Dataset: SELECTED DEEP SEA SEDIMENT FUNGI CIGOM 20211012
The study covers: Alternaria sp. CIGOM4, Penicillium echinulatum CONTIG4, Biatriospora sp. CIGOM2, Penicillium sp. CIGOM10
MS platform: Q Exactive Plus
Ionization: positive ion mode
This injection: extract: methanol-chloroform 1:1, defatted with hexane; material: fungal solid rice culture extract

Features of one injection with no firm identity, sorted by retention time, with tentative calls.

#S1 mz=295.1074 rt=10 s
M (4-15%): 271.8457 226.8936 236.0703 [C15H10NO2+ (loss of C2H5NO)] 81.0699 [C6H9+] 95.0858 109.1012 69.0699 [C5H9+] 147.0271 250.9376 208.0754 [C14H10NO+ (loss of C3H5NO2)] 67.0544 [C5H7+] 121.1014 178.0693 83.0855 245.2262 97.1013 243.8521 221.1165 232.9278 263.2365 155.9748 254.8835 111.1168 252.8722. S (15-50%): 253.8805 120.0445 [C7H6NO+]. VS (50-100%): 146.0237 177.0659 [C9H9N2O2+].
Interpretation: [M+H]+ of C17H14N2O3; best candidate, uncertain: cyclopenin, CN1C(=O)c2ccccc2N=C(O)C12OC2c1ccccc1. Class: Benzodiazepines.
Structure candidates for C17H14N2O3 [M+H]+, most likely first: cyclopenin, CN1C(=O)c2ccccc2N=C(O)C12OC2c1ccccc1 (58%); something else (42%)

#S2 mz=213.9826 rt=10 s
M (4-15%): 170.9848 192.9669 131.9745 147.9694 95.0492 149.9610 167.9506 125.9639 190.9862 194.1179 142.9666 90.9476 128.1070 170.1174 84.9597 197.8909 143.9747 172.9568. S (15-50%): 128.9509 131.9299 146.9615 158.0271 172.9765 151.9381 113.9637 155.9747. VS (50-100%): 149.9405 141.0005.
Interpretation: Reads as inorganic or metal-containing ion.

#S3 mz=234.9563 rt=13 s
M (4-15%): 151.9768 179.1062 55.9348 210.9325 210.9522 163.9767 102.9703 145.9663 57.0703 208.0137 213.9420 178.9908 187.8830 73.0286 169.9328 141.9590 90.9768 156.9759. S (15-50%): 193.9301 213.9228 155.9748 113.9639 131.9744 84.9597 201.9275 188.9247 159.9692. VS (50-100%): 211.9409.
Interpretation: Reads as inorganic or metal-containing ion.

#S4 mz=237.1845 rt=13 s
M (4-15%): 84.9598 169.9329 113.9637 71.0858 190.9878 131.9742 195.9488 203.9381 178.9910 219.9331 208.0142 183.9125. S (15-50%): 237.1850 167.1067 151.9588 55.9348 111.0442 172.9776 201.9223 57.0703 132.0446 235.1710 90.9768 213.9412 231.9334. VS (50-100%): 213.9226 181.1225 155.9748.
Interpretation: Tentative composition C15H25O2+. Some main peaks are unassigned, so the spectrum may be mixed.

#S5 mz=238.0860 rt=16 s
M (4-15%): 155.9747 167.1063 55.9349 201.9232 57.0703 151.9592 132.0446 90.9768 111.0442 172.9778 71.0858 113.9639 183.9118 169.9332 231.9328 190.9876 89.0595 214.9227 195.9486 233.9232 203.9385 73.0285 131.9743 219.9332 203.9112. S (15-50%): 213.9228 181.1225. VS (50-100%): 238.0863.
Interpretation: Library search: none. No formula scored well. Fragments with one fitting formula: 89.0595 C4H9O2+, 73.0285 C3H5O2+, 71.0858 C5H11+, 57.0703 C4H9+.

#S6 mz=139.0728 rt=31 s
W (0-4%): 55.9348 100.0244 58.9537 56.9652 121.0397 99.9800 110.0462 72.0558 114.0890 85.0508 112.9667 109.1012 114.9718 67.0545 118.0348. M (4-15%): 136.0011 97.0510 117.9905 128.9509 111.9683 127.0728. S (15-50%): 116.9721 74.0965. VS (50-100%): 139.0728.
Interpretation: Tentative composition C4H7N6+. This spectrum alone may not be enough to confirm it.

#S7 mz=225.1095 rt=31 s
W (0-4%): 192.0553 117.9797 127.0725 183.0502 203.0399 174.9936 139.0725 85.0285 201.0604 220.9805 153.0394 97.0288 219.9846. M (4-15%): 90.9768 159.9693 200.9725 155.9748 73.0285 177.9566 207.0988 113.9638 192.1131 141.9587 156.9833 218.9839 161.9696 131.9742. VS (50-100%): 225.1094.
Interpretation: Tentative composition C10H18NaO4+. This spectrum alone may not be enough to confirm it.

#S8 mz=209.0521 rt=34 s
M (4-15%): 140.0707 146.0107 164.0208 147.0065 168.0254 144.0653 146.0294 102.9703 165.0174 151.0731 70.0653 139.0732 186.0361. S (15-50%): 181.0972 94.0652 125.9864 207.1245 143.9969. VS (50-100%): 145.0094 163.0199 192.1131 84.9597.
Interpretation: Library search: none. No formula scored well. Fragments with one fitting formula: 144.0653 C6H10NO3+, 140.0707 C7H10NO2+, 70.0653 C4H8N+.

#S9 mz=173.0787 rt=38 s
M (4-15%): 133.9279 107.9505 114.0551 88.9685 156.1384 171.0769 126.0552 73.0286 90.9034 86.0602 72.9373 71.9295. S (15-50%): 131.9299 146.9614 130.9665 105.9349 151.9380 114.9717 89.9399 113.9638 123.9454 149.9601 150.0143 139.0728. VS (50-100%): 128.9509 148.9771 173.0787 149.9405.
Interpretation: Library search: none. No formula scored well. Fragments with one fitting formula: 126.0552 C6H8NO2+, 114.0551 C5H8NO2+.

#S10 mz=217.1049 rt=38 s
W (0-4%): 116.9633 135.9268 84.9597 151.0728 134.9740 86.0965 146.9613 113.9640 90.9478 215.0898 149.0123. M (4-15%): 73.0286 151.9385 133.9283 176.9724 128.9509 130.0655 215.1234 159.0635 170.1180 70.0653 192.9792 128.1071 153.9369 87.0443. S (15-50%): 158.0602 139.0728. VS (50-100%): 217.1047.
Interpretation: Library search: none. No formula scored well. Fragments with one fitting formula: 86.0965 C5H12N+, 70.0653 C4H8N+.

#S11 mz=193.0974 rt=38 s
M (4-15%): 146.0299 107.9600 166.1061 130.0168 129.0203 89.0598 109.9588 110.0087 137.1074 [C8H13N2+ (loss of C2O2)] 100.0244 151.9498. S (15-50%): 123.9645 193.0973 [C10H13N2O2+ (precursor)]. VS (50-100%): 165.1024 [C9H13N2O+ (loss of CO)] 128.0193.
Interpretation: Tentative composition C10H13N2O2+.

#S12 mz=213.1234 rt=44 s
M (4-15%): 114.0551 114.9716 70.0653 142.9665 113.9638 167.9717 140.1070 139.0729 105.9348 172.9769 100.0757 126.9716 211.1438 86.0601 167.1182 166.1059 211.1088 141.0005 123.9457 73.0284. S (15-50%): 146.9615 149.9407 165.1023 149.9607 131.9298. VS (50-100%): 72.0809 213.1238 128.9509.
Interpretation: Likely formula C10H16N2O3 ([M+H]+, ion C10H17N2O3+).

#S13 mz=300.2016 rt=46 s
M (4-15%): 177.1124 283.1755 [C12H27O7+ (loss of NH3)] 87.0442 [C4H7O2+] 139.0726 252.9325 73.0286 [C3H5O2+] 215.9016 224.8982 234.9218 197.8909. S (15-50%): 253.8808. VS (50-100%): 89.0598 [C4H9O2+] 133.0860 [C6H13O3+].
Interpretation: [M+NH4]+ of C12H26O7; best candidate, uncertain: Hexaethylene glycol, OCCOCCOCCOCCOCCOCCO. A better scan would help confirm this.
Structure candidates for C12H26O7 [M+NH4]+, most likely first: Hexaethylene glycol, OCCOCCOCCOCCOCCOCCO (52%); something else (48%)

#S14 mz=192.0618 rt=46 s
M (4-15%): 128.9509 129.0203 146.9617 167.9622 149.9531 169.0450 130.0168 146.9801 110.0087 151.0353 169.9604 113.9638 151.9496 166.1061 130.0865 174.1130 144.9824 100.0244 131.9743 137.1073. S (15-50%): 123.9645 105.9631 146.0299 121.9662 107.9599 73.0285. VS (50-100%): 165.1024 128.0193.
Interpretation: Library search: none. No formula scored well. Fragments with one fitting formula: 73.0285 C3H5O2+.

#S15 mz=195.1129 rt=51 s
W (0-4%): 98.0601 [C5H8NO+ (loss of C5H7NO)] 84.0809 [C5H10N+] 126.9723 86.0601 [C4H8NO+] 155.9746 83.9298 168.1216 130.0170 72.0809 [C4H10N+] 84.9597 113.0708 [C5H9N2O+ (loss of C5H6O)] 166.1057. M (4-15%): 139.1231 [C8H15N2+ (loss of C2O2)] 131.9743 165.1023 [C9H13N2O+ (loss of CH2O)] 169.1336 172.9776 89.0598 125.9643 131.9513 73.0285 [C3H5O2+] 149.9616 109.9588 154.9669. S (15-50%): 70.0653 [C4H8N+] 113.9638 167.1180 [C9H15N2O+ (loss of CO)]. VS (50-100%): 195.1129 [C10H15N2O2+ (precursor)].
Interpretation: Likely formula C10H14N2O2 ([M+H]+, ion C10H15N2O2+). Class: Carboxylic acids and derivatives.
Structure candidates for C10H14N2O2 [M+H]+, most likely first: O=C1C2CCCN2C(=O)C2CCCN12 (21%); 2-methyl-1-[(2S)-pyrrolidine-2-carbonyl]-2H-pyrrol-5-one, CC1C=CC(=O)N1C(=O)C1CCCN1 (3%); something else (76%)
